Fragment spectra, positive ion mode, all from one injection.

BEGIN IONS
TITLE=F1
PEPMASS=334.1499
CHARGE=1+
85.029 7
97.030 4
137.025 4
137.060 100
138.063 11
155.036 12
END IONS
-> Likely 2-Hydroxy-4-(2-hydroxyethyl)phenyl-beta-D-glucopyranoside, OCCc1ccc(OC2OC(CO)C(O)C(O)C2O)c(O)c1 or a close isomer (C14H20O8, [M+NH4]+). Likely class: Organooxygen compounds. Retention 39 s.
Chance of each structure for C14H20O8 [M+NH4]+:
- 2-Hydroxy-4-(2-hydroxyethyl)phenyl-beta-D-glucopyranoside, OCCc1ccc(OC2OC(CO)C(O)C(O)C2O)c(O)c1 11%
- Hydroxytyrosol 1-O-glucoside, OCC1OC(OCCc2ccc(O)c(O)c2)C(O)C(O)C1O 8%
- Cimidahurinine, OCCc1ccc(O)c(OC2OC(CO)C(O)C(O)C2O)c1 5%
- not listed 76%
Peak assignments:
- m/z 137.060 C8H9O2+
- m/z 85.029 C4H5O2+

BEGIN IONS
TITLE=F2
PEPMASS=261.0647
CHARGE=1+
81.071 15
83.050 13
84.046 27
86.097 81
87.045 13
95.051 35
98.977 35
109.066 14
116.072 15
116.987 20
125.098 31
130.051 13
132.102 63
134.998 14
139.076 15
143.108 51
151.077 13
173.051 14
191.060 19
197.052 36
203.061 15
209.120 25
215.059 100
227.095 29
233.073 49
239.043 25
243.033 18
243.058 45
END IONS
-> Ion formula probably C8H13N4O4S+. This spectrum alone may not be enough to confirm it. Retention 73 s.

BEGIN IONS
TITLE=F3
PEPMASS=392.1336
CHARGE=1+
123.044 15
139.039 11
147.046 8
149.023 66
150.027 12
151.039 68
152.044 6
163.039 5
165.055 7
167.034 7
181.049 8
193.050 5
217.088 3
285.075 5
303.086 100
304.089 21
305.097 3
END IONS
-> Likely formula C19H18O8 ([M+NH4]+, ion C19H22NO8+). Retention 90 s.
Peak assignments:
- m/z 303.086 C16H15O6+
- m/z 285.075 C16H13O5+
- m/z 193.050 C10H9O4+
- m/z 181.049 C9H9O4+
- m/z 167.034 C8H7O4+
- m/z 165.055 C9H9O3+
- m/z 163.039 C9H7O3+
- m/z 151.039 C8H7O3+
- m/z 149.023 C8H5O3+
- m/z 139.039 C7H7O3+
- m/z 123.044 C7H7O2+

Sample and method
Listed for the study as a whole: Homo sapiens, environmental samples
Mass spectrometer: Orbitrap (Q-Exactive)
Preparation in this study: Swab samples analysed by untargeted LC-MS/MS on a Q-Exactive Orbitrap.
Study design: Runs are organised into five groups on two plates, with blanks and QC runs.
Material: swab
MassIVE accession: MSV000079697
